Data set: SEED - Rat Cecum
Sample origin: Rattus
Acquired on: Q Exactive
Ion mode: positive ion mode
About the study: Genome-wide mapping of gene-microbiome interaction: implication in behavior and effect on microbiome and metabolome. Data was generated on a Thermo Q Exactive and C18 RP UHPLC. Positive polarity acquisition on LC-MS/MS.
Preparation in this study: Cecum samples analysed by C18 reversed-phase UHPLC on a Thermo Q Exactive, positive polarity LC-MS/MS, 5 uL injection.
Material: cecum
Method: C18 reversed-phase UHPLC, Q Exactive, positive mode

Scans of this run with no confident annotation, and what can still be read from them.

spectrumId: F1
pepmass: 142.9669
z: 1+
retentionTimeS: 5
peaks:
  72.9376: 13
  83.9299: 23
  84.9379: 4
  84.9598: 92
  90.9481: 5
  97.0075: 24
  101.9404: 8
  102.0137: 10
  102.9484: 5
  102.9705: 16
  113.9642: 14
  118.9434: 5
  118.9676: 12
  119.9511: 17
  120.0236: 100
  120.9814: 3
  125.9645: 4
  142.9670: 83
Likely inorganic or metal-containing ion. Estimated probability 0.80.

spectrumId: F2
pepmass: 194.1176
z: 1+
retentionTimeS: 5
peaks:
  58.0656: 22  # C3H8N+
  71.9523: 2
  81.9280: 1
  107.0492: 2
  111.9677: 4
  135.0439: 67  # C8H7O2+ (C3H9N lost)
  136.0473: 2
  194.1175: 100  # C11H16NO2+ precursor
[M]+ of C11H16NO2; best candidate, uncertain: (4-carboxyphenyl)methyl-trimethylazanium, C[N+](C)(C)Cc1ccc(C(=O)O)cc1. Estimated probability 0.58.
Structure candidates for C11H16NO2 [M]+, most likely first: 58% (4-carboxyphenyl)methyl-trimethylazanium, C[N+](C)(C)Cc1ccc(C(=O)O)cc1; 6% (3-carboxyphenyl)methyl-trimethylazanium, C[N+](C)(C)Cc1cccc(C(=O)O)c1; 36% not listed

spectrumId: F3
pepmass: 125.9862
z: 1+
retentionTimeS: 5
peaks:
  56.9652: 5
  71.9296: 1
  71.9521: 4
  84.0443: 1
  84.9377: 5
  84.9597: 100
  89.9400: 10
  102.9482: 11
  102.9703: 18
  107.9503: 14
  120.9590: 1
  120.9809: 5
Likely inorganic or metal-containing ion. Estimated probability 0.80.

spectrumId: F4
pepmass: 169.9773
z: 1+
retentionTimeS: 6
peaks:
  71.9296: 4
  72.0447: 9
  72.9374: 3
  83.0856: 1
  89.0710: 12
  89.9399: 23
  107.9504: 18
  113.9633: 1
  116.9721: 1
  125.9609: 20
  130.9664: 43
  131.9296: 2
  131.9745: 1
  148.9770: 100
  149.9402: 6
Likely inorganic or metal-containing ion. Estimated probability 0.80.

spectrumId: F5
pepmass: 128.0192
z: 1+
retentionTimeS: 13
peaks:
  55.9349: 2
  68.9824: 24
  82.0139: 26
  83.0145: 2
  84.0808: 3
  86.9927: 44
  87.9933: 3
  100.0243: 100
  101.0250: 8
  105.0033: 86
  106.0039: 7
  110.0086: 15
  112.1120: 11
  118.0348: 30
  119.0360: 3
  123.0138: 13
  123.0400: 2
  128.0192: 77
Probably not a sample metabolite as such: magnesium adduct ion, MgC3H6NO3+. Estimated probability 0.73.

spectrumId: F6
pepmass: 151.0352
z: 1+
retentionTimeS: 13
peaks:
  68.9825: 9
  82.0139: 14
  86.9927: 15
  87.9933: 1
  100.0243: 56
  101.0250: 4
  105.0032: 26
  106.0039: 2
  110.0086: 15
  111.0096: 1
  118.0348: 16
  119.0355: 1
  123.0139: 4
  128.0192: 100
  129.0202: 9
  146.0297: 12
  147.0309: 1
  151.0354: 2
Probably not a sample metabolite as such: magnesium adduct ion, MgC5H7N2O2+. Estimated probability 0.79.

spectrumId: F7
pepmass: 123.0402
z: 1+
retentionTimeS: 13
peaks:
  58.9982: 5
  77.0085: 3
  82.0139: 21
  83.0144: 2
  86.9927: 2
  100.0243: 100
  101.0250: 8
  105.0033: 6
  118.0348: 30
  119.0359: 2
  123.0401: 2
Probably not a sample metabolite as such: magnesium adduct ion, MgC4H7N2O+. Estimated probability 0.89.

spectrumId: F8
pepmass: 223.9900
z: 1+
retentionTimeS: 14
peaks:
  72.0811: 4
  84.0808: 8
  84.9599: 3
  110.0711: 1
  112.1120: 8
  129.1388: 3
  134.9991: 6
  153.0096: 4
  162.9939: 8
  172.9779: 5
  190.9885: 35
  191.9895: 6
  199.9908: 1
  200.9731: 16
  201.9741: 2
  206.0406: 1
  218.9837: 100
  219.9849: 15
Likely metal adduct ion. Estimated probability 0.58.

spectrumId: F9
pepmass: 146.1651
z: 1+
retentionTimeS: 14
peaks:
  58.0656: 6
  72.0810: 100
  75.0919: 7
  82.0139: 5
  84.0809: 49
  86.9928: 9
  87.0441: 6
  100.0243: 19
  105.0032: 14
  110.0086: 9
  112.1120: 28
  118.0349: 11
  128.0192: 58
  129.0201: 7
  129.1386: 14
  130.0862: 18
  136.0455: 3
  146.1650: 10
[M+H]+ of C7H19N3, probably spermidine, NCCCCNCCCN. Much of the strong signal is not assigned to this ion.

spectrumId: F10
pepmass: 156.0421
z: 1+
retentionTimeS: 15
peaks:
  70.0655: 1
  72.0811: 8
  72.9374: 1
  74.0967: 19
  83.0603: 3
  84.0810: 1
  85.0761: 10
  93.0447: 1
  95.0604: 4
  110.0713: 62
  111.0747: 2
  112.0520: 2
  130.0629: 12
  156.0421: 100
Likely inorganic or metal-containing ion. A better scan would help confirm this. Estimated probability 0.78.

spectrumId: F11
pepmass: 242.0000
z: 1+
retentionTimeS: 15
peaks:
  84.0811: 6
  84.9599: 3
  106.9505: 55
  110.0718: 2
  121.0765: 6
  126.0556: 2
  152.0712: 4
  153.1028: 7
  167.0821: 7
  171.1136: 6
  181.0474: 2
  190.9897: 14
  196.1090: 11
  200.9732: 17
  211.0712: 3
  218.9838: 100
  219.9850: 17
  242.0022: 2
Likely inorganic or metal-containing ion. Estimated probability 0.80.

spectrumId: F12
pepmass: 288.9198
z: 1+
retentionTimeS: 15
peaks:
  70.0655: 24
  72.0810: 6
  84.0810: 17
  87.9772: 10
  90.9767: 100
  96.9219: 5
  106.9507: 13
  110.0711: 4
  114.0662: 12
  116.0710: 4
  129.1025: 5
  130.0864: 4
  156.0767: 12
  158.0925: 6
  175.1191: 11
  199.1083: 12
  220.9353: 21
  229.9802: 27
Likely inorganic or metal-containing ion. A better scan would help confirm this. Estimated probability 0.78.

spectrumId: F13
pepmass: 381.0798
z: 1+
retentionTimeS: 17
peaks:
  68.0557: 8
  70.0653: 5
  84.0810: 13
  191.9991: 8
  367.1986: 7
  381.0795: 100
Likely inorganic or metal-containing ion. A better scan would help confirm this. Estimated probability 0.78.

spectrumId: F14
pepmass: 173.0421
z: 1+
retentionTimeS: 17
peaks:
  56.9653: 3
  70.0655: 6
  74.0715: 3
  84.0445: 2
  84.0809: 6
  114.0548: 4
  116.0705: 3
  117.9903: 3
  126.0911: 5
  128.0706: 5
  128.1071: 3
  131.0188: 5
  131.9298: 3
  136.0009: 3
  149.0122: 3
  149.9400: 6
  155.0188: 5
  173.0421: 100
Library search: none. No formula scored well.

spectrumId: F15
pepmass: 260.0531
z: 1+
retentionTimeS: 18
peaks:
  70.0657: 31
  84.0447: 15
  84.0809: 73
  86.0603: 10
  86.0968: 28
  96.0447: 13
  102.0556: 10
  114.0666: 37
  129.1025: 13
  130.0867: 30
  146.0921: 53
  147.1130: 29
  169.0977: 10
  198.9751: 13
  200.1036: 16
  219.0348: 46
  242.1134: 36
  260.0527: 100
Ion formula probably C11H11NNaO5+. This ion alone may not settle the call.

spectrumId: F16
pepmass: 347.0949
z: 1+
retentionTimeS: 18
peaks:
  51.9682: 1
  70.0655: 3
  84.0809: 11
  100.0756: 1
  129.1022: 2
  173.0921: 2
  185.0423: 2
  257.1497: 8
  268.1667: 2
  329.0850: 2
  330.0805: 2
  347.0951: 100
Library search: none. No formula scored well. Losses from the precursor: H2O to 329.0850, C6H10O5 to 185.0423. By mass alone: 173.0921 C7H13N2O3+, 129.1022 C6H13N2O+, 100.0756 C5H10NO+, 84.0809 C5H10N+, 70.0655 C4H8N+. Commonly read as 84.0809 (lysine or pipecolate immonium), 70.0655 (proline immonium), though other structures fit.

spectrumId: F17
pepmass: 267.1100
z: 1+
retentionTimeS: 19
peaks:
  70.0657: 1  # C4H8N+
  84.0808: 9  # C5H10N+
  95.0608: 2  # C5H7N2+
  101.0599: 1  # C5H9O2+
  104.1073: 2  # C5H14NO+
  110.0712: 1
  130.0869: 2  # C6H12NO2+
  136.0622: 2  # C7H8N2O+•
  136.0759: 1  # C8H10NO+
  162.0556: 2
  168.0782: 1  # C7H15KNO+ (C4H5NO2 lost)
  171.1500: 2  # C9H19N2O+ (C2HKO2 lost)
  172.0744: 5  # C6H15KNO2+ (C5H5NO lost)
  179.0814: 2
  197.0560: 2
  223.0726: 2  # C10H16KO3+ (CH4N2 lost)
  248.1135: 1
  267.1109: 100  # C11H20KN2O3+ precursor
Ion formula probably C11H20KN2O3+. This ion alone may not settle the call. Estimated probability 0.50.

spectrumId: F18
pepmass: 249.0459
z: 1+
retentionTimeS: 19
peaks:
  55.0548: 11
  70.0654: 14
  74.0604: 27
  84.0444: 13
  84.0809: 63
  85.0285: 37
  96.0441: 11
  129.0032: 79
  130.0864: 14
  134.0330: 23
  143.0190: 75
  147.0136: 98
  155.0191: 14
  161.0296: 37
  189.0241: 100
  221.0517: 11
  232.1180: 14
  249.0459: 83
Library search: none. No formula scored well. Losses from the precursor: CO to 221.0517, C2H4O2 to 189.0241. By mass alone: 96.0441 C5H6NO+.

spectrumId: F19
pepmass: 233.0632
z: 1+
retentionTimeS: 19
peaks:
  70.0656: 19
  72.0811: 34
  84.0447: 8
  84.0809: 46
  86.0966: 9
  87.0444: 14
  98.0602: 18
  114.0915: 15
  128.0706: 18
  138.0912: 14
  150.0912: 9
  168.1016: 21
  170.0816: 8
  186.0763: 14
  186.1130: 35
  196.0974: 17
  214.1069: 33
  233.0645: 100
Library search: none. No formula scored well. By mass alone: 128.0706 C6H10NO2+, 98.0602 C5H8NO+, 87.0444 C4H7O2+, 84.0447 C4H6NO+, 70.0656 C4H8N+. Commonly read as 84.0447 (glutamate or glutamine fragment), 70.0656 (proline immonium), though other structures fit.

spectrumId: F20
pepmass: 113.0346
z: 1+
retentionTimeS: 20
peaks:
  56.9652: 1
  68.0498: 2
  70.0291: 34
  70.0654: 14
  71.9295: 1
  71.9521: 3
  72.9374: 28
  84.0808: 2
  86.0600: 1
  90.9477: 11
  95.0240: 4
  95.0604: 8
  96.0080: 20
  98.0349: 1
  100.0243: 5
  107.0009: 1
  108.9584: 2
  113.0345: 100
[M+H]+ of C4H4N2O2, probably Uracil, O=c1cc[nH]c(=O)[nH]1.

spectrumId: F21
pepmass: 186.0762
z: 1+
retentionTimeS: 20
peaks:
  55.0548: 26  # C4H7+
  70.0654: 23  # C4H8N+
  73.0651: 30  # C4H9O+
  84.0808: 22  # C5H10N+
  86.0713: 19
  96.0442: 12  # C5H6NO+ (C3H6O3 lost)
  98.0601: 22  # C5H8NO+ (C3H4O3 lost)
  114.0662: 100
  122.0600: 14  # C7H8NO+ (CH2O2 + H2O lost)
  126.0550: 29  # C6H8NO2+ (C2H4O2 lost)
  138.0549: 57  # C7H8NO2+ (CH4O2 lost)
  140.0709: 13  # C7H10NO2+ (CH2O2 lost)
  140.0822: 12
  140.1071: 14
  144.0656: 30  # C6H10NO3+ (C2H2O lost)
  168.0655: 18  # C8H10NO3+ (H2O lost)
  168.1137: 18
  186.0759: 26  # C8H12NO4+ precursor
Composition C8H12NO4+; not identified further. Estimated probability 1.00.
Structure candidates, most likely first: 27% N-acetylglucosamine, CC(=O)NC1C(O)OC(CO)C(O)C1O as [M+H-2H2O]+; 7% CC(=O)NC1=CC(O)C(CO)OC1O as [M+H-H2O]+; 6% CC(=O)NC1C2OCC(O2)C(O)C1O as [M+H-H2O]+; 5% N-Acetyl-D-Mannosamine, CC(=O)NC(C=O)C(O)C(O)C(O)CO as [M+H-2H2O]+; 3% CC(=O)NC1C(O)OC2COC1C2O as [M+H-H2O]+; 52% not listed

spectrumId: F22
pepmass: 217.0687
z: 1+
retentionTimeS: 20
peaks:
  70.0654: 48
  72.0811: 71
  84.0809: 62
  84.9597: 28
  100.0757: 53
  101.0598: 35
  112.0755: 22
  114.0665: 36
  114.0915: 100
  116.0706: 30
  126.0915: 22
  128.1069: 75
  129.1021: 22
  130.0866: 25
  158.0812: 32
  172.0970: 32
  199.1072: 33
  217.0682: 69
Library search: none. No formula scored well. By mass alone: 114.0665 C4H8N3O+, 112.0755 C6H10NO+, 101.0598 C5H9O2+, 70.0654 C4H8N+. Commonly read as 70.0654 (proline immonium), though other structures fit.

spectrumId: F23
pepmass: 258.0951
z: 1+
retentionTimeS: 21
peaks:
  70.0654: 3  # C4H8N+
  72.0811: 1  # C4H10N+
  84.0445: 1  # C4H6NO+
  84.0808: 6  # C5H10N+
  86.0965: 2  # C5H12N+
  96.0443: 12  # C5H6NO+
  104.1070: 18  # C5H14NO+
  114.0663: 2
  116.0705: 2  # C5H10NO2+
  124.9998: 2
  129.1020: 1
  166.0973: 2
  184.0732: 2
  185.1071: 2
  212.1186: 2
  213.1228: 2
  240.0864: 2
  258.0948: 100  # C9H17NNaO6+ precursor
Ion formula probably C9H17NNaO6+. This ion alone may not settle the call. Estimated probability 0.82.

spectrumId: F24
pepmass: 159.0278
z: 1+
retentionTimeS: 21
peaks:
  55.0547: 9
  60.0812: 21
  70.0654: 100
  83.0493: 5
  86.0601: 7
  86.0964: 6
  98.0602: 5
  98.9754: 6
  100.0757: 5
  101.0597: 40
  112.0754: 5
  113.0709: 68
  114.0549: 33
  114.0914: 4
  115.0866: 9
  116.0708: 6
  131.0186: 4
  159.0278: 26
Ion formula probably C5H4N4NaO+. May be an in-source fragment. Much of the strong signal is not assigned to this ion.

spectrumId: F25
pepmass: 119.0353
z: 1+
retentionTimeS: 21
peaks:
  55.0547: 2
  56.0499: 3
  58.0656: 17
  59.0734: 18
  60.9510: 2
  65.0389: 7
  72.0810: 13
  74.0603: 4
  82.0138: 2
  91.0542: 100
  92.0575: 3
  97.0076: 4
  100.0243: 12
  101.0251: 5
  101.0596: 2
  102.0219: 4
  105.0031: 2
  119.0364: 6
Composition C5H3N4+; not identified further. This ion alone may not settle the call.
